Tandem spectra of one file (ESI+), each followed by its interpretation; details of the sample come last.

{"id": 1, "precursorCharge": "1+", "precursorMz": 287.2447, "peaks": [[70.066, 1], [72.081, 2], [96.922, 2], [99.092, 1], [100.076, 100, "C5H10NO+ (piece *CCCNC(C)=O)"], [112.896, 1], [150.977, 1], [171.149, 93, "C9H19N2O+ (piece *CCCCNCCCNC(C)=O)"], [202.886, 1], [212.853, 6], [218.860, 3], [236.871, 2], [269.234, 4, "C14H29N4O+ (loss of H2O)"], [287.244, 23, "precursor"]]}
Call: [M+H]+ of C14H30N4O2, probably N1,N12-Diacetylspermine, CC(=O)NCCCNCCCCNCCCNC(C)=O. Class: Carboximidic acids and derivatives. Confidence 0.72. Observed at 0.3 min.
Possible structures for C14H30N4O2 [M+H]+ (probability): 0.72 N1,N12-Diacetylspermine, CC(=O)NCCCNCCCCNCCCNC(C)=O; 0.28 something else

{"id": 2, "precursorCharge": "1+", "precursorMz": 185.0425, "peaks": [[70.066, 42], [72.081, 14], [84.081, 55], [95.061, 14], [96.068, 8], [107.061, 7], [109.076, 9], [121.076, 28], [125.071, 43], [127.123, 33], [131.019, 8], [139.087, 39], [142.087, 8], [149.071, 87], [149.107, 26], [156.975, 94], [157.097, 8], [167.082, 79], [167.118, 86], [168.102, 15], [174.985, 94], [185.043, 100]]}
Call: No confident formula. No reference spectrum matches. Observed at 0.3 min.

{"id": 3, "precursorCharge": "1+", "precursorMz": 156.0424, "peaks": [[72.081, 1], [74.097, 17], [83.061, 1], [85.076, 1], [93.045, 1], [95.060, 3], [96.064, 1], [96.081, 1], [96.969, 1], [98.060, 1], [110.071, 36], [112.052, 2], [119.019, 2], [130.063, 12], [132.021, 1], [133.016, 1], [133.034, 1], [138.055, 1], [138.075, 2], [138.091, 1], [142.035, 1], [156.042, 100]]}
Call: Best ion formula, uncertain: C3H11NO4P+. This spectrum alone may not be enough to confirm it. Observed at 0.3 min.

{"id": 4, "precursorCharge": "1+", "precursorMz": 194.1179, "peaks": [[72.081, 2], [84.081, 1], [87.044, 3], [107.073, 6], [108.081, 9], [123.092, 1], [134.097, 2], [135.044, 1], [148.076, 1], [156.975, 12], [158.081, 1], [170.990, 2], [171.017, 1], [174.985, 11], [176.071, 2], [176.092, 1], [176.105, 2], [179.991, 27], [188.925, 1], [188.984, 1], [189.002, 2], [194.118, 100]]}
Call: Best ion formula, uncertain: C11H16NO2+. Observed at 0.3 min.

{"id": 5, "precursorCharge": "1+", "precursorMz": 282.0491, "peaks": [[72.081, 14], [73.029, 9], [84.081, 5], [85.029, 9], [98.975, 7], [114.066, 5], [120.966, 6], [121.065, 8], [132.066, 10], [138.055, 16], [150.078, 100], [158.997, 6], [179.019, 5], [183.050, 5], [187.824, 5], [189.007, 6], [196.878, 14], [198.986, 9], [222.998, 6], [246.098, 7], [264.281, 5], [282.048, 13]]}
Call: Fragments with one fitting formula: 150.078 C6H8N5+, 132.066 C5H10NO3+, 85.029 C4H5O2+, 73.029 C3H5O2+, 72.081 C4H10N+. No confident formula. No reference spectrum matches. Observed at 0.3 min.

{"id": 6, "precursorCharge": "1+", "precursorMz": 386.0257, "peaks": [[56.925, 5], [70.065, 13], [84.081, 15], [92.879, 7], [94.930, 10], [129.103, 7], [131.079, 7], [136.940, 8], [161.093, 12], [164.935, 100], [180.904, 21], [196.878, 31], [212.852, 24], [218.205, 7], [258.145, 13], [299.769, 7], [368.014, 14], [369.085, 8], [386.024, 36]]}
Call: Likely inorganic or metal-containing ion. Confidence 0.80. Observed at 0.3 min.

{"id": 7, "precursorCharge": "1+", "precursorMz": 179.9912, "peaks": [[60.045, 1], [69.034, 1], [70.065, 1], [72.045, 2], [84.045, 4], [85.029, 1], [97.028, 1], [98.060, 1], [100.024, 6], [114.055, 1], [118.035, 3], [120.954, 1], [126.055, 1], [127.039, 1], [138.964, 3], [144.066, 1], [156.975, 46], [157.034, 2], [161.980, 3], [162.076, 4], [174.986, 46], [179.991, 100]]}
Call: Likely inorganic or metal-containing ion. Confidence 0.80. Observed at 0.2 min.

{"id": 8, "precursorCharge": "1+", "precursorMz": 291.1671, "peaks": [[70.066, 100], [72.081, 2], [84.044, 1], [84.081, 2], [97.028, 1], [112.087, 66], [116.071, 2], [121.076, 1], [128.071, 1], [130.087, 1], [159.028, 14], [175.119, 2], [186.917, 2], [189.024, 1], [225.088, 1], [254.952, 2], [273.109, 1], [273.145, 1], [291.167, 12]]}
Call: Fragments with one fitting formula: 112.087 C5H10N3+, 70.066 C4H8N+. Commonly read as 70.066 (proline immonium), though other structures fit. No confident formula. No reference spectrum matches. Observed at 0.3 min.

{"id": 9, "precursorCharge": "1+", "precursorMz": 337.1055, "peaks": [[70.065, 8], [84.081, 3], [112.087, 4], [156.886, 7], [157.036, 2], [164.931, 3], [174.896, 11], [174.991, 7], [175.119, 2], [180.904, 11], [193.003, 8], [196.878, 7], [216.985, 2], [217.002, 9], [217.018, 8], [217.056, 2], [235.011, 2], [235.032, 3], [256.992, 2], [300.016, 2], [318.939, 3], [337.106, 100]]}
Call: Fragments with one fitting formula: 112.087 C5H10N3+, 84.081 C5H10N+, 70.065 C4H8N+. Commonly read as 84.081 (lysine or pipecolate immonium), 70.065 (proline immonium), though other structures fit. No confident formula. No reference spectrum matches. Observed at 0.3 min.

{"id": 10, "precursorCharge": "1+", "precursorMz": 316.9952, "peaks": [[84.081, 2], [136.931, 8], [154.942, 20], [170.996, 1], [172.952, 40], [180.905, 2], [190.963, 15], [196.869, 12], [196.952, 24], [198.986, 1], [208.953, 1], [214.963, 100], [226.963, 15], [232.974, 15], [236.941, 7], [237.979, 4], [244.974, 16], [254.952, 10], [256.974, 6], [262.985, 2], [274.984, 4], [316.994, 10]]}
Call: Likely inorganic or metal-containing ion. Confidence 0.80. Observed at 0.3 min.

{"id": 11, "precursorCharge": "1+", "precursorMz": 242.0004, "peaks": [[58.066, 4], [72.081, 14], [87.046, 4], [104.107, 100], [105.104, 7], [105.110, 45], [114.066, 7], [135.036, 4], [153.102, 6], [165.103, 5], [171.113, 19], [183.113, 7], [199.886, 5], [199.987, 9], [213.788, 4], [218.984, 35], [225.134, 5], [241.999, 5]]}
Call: Likely inorganic or metal-containing ion. A better scan would help confirm this. Confidence 0.74. Observed at 0.3 min.

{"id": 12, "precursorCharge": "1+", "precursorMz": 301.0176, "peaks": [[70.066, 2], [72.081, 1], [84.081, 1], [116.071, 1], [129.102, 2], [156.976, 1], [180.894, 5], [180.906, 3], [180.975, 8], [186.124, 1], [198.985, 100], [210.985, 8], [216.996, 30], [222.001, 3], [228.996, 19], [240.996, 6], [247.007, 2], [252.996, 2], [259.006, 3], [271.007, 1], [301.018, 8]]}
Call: Likely inorganic or metal-containing ion. A better scan would help confirm this. Confidence 0.76. Observed at 0.3 min.

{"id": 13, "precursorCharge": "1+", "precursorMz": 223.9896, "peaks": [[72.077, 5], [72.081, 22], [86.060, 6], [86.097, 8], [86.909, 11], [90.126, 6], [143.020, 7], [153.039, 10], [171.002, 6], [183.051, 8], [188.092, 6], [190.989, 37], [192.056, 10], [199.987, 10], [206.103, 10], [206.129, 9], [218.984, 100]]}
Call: No confident formula. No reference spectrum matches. Observed at 0.3 min.

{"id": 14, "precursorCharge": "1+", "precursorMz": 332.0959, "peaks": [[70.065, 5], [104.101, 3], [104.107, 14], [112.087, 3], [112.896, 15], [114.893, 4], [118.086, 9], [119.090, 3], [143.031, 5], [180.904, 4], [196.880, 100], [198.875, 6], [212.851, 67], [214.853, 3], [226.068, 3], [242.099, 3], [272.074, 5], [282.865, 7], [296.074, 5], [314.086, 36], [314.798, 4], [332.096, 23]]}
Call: Composition C11H19NNaO9+; not identified further. Some main peaks are unassigned, so the spectrum may be mixed. Observed at 0.3 min.

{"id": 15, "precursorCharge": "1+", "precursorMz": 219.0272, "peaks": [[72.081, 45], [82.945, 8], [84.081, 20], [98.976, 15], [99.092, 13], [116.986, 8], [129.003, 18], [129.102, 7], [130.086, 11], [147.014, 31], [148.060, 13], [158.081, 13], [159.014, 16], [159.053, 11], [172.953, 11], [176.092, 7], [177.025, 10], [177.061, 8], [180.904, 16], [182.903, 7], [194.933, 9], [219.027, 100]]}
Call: No confident formula. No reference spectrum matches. Observed at 0.3 min.

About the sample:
Organism or sample type: Homo sapiens
Mass spectrometer: Q Exactive
Preparation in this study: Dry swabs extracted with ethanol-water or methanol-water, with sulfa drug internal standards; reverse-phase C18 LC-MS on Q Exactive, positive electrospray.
Clinical group: Staphylococcus aureus device infection
Material: saliva swab
Method: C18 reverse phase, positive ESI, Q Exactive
Treatment: bacteriophage therapy with antibiotics
Extract: methanol-water (4:1)
Time: day 25
Dataset: Bacteriophage
